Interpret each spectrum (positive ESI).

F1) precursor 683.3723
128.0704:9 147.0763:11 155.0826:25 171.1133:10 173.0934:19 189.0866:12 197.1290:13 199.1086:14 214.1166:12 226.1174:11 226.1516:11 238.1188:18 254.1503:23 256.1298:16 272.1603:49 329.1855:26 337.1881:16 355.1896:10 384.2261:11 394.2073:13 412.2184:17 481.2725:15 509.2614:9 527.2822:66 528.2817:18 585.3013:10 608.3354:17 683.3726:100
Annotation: By mass alone: 147.0763 C5H11N2O3+, 128.0704 C6H10NO2+. No confident formula. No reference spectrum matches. Retention 2.7 min.

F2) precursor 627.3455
70.0625:17 115.0860:13[C5H11N2O+] 116.0698:21[C5H10NO2+] 127.0859:13[C6H11N2O+] 129.1014:15[C6H13N2O+] 131.0800:11 136.0764:19 155.0812:15[C7H11N2O2+] 173.0920:29[C7H13N2O3+] 185.1630:11 212.1029:22[C9H14N3O3+] 213.1582:16 215.1400:13 231.1342:12 269.1244:11 283.1782:24[C16H21N5+•] 311.1752:28[C19H23N2O2+] 316.1526:31 340.1973:49[C15H26N5O4+] 368.1932:35 382.2082:17[C17H28N5O5+] 453.2855:30 457.2373:26 481.2708:20[C17H37N8O8+] 542.0083:15 624.0354:100 625.0272:14 627.3479:28[C27H47N8O9+ precursor]
Annotation: Ion formula probably C27H47N8O9+. This ion alone may not settle the call. Estimated probability 0.72. Retention 2.8 min.

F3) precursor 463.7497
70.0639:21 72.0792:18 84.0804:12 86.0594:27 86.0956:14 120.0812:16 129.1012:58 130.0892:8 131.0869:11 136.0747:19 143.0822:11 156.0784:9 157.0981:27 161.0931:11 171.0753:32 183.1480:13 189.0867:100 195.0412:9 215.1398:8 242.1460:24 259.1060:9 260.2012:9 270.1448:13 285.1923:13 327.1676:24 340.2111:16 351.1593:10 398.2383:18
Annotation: By mass alone: 86.0594 C4H8NO+, 84.0804 C5H10N+. No confident formula. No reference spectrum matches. Retention 3.1 min.

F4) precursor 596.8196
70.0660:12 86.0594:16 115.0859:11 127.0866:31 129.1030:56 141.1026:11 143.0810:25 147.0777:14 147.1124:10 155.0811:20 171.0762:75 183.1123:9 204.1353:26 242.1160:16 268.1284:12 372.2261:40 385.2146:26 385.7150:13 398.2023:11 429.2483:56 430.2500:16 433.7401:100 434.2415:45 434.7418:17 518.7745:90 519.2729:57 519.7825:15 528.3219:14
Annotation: By mass alone: 171.0762 C7H11N2O3+, 155.0811 C7H11N2O2+, 147.1124 C6H15N2O2+, 143.0810 C6H11N2O2+, 127.0866 C6H11N2O+, 115.0859 C5H11N2O+, 86.0594 C4H8NO+. No confident formula. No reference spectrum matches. Retention 2.6 min.

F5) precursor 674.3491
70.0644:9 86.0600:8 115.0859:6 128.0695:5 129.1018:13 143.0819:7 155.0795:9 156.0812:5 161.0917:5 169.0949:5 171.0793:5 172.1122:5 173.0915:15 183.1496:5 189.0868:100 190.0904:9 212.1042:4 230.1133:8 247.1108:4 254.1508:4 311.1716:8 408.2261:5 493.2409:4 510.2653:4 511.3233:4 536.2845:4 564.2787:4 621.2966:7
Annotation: By mass alone: 173.0915 C7H13N2O3+, 129.1018 C6H13N2O+, 115.0859 C5H11N2O+, 86.0600 C4H8NO+. No confident formula. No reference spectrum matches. Retention 3.2 min.

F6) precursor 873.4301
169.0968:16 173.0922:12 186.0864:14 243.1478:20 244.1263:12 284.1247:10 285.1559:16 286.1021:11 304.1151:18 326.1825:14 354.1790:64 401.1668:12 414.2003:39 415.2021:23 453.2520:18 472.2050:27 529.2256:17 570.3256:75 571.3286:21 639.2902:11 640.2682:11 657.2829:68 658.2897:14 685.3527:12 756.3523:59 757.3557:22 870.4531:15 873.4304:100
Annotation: By mass alone: 173.0922 C7H13N2O3+, 169.0968 C8H13N2O2+. No confident formula. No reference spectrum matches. Retention 2.8 min.

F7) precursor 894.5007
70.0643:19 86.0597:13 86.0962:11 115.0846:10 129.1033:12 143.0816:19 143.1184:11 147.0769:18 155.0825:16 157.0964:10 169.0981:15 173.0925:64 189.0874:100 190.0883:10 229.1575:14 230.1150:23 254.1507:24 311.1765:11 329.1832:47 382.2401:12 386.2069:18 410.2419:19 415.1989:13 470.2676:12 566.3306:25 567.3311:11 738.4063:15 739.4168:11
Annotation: By mass alone: 157.0964 C7H13N2O2+, 143.0816 C6H11N2O2+, 86.0962 C5H12N+, 86.0597 C4H8NO+. No confident formula. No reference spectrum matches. Retention 3.4 min.

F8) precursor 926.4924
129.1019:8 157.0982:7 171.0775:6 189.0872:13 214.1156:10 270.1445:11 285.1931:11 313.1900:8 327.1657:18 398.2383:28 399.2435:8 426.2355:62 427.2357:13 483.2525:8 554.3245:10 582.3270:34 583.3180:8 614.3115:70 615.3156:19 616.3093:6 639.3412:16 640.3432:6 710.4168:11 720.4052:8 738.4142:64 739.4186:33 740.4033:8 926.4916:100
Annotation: By mass alone: 129.1019 C6H13N2O+. No confident formula. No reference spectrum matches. Retention 3.1 min.

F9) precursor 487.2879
70.0646:13[C4H8N+] 72.0801:9[C4H10N+] 86.0958:53[C5H12N+] 115.0868:13[C5H11N2O+] 116.0703:22[C5H10NO2+] 120.0814:18[C8H10N+] 127.0850:11 129.1004:12 141.1001:11 143.0769:9 143.1172:100[C7H15N2O+] 144.1206:10 171.1125:25[C8H15N2O2+] 173.0925:14[C7H13N2O3+] 183.1124:18[C9H15N2O2+] 195.0773:31 200.1384:22[C9H18N3O2+] 201.1246:11[C12H15N3+•] 211.1802:26[C12H23N2O+] 223.0714:69 228.1337:38[C10H18N3O3+] 239.1745:9[C13H23N2O2+] 256.1269:9 257.1562:13[C6H21N6O5+] 285.1558:36[C12H21N4O4+] 286.1622:11[C12H22N4O4+•] 294.1440:11[C14H20N3O4+] 370.2436:19[C17H32N5O4+]
Annotation: C21H39N6O7+; most likely C21H38N6O7 as [M+H]+. No structure assigned. Estimated probability 0.84. Retention 2.9 min.

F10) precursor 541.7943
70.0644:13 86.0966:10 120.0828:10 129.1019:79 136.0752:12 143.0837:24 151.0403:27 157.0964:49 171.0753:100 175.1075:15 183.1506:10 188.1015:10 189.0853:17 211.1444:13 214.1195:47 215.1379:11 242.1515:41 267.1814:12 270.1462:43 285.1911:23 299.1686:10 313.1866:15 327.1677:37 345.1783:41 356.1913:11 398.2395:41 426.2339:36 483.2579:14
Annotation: By mass alone: 157.0964 C7H13N2O2+, 136.0752 C8H10NO+, 129.1019 C6H13N2O+, 86.0966 C5H12N+. No confident formula. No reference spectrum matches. Retention 3.4 min.

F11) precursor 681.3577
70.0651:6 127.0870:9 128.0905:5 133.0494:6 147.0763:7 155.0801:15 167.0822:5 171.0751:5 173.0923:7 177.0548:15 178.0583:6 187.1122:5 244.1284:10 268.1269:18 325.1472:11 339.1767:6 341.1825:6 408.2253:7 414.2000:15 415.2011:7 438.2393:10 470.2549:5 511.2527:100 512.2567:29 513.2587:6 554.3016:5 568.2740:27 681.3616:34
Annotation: By mass alone: 147.0763 C5H11N2O3+, 133.0494 C5H9O4+, 70.0651 C4H8N+. No confident formula. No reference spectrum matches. Retention 2.5 min.

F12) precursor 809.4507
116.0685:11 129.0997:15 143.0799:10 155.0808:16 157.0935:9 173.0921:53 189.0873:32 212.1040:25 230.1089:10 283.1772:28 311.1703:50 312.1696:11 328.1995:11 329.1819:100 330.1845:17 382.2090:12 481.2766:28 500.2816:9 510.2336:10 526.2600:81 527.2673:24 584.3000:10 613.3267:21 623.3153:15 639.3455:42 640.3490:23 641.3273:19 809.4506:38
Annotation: By mass alone: 173.0921 C7H13N2O3+, 155.0808 C7H11N2O2+. No confident formula. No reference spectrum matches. Retention 3.1 min.

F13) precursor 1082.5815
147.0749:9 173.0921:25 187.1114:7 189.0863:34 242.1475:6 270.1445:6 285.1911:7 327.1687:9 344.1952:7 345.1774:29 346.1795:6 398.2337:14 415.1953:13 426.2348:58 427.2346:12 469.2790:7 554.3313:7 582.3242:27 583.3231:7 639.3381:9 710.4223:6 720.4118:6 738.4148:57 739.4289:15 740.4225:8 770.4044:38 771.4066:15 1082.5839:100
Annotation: By mass alone: 173.0921 C7H13N2O3+. No confident formula. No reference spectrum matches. Retention 3.4 min.

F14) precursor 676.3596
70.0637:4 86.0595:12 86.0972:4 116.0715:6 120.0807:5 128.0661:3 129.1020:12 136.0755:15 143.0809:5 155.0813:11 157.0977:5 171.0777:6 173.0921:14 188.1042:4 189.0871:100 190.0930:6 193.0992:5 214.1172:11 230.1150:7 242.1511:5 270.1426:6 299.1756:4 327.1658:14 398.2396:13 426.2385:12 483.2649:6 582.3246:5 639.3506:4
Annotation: By mass alone: 173.0921 C7H13N2O3+, 155.0813 C7H11N2O2+, 136.0755 C8H10NO+, 129.1020 C6H13N2O+, 86.0595 C4H8NO+. No confident formula. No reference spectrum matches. Retention 3.4 min.

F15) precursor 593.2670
86.0597:16[C4H8NO+] 132.1027:4 142.0514:4 173.0921:58[C7H13N2O3+] 174.0943:6 201.0869:79[C8H13N2O4+] 202.0890:11 215.1033:7 227.1022:5[C10H15N2O4+] 231.1349:100 232.1380:9 243.0958:7 314.1351:12[C15H22O7+•] 344.1828:64[C17H28O7+•] 345.1870:13 385.2104:4 431.2137:53 432.2161:9 433.2228:4 455.2219:4 473.2235:6[C20H33N4O9+]
Annotation: C24H41N4O13+; most likely C24H40N4O13 as [M+H]+. No structure assigned. Estimated probability 0.93. Retention 0.4 min.
Structure candidates for C24H40N4O13 [M+H]+, most likely first: CC(C)C(NC(=O)C1CC(O)CN1C(=O)C1CC(O)CN1C(=O)C(N)COC1OC(CO)C(O)C(O)C1O)C(=O)O (in silico) (14%); not listed (86%)

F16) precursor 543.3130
70.0644:14[C4H8N+] 72.0800:6[C4H10N+] 86.0960:15[C5H12N+] 101.0705:5[C4H9N2O+] 115.0850:8 116.0702:6[C5H10NO2+] 120.0803:10[C8H10N+] 128.0694:8[C6H10NO2+] 129.1019:10[C6H13N2O+] 136.0763:6[C8H10NO+] 143.0811:10[C6H11N2O2+] 143.1173:14[C7H15N2O+] 155.0806:8[C7H11N2O2+] 157.0967:18[C7H13N2O2+] 171.0734:7 171.1150:6 173.0915:14[C7H13N2O3+] 187.1080:6[C8H15N2O3+] 200.1377:14 214.1191:33 217.1179:100[C9H17N2O4+] 218.1235:8 228.1355:10 285.1543:6 299.2093:22 327.2029:6 403.2343:12 501.2724:9
Annotation: C24H43N6O8+; most likely C24H42N6O8 as [M+H]+. No structure assigned. Estimated probability 0.71. Retention 2.8 min.

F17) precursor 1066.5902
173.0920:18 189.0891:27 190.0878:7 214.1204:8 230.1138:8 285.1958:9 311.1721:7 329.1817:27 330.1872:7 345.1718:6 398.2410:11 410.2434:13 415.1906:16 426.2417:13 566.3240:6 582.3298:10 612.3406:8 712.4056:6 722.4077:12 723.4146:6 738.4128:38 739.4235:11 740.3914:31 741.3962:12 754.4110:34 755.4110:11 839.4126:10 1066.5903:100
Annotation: By mass alone: 173.0920 C7H13N2O3+. No confident formula. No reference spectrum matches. Retention 3.5 min.

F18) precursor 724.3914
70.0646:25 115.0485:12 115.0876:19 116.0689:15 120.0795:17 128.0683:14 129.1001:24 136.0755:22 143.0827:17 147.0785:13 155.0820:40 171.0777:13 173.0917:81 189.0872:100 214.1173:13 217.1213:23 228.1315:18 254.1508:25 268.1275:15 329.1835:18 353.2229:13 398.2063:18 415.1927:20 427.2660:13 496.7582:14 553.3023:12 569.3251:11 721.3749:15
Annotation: By mass alone: 173.0917 C7H13N2O3+, 136.0755 C8H10NO+, 70.0646 C4H8N+. Often a marker: 136.0755 (tyrosine immonium), 70.0646 (proline immonium); isomers are possible. No confident formula. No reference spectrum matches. Retention 3.1 min.

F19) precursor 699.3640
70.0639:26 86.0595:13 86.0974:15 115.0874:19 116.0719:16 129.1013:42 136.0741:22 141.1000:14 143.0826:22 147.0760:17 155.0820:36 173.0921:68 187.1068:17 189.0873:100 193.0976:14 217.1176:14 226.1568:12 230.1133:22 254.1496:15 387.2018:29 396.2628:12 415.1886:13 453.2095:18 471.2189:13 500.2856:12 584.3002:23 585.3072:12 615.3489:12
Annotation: By mass alone: 173.0921 C7H13N2O3+, 147.0760 C5H11N2O3+, 86.0595 C4H8NO+. No confident formula. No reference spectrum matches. Retention 3.3 min.

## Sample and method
Source: Acinonyx jubatus
MS platform: maXis
Study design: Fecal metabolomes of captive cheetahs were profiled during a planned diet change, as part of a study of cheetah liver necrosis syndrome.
Sample metadata: treatment: diet transition phase 3; material: feces; extract: 50% methanol; method: C18 UHPLC, maXis Q-TOF, positive mode
Dataset: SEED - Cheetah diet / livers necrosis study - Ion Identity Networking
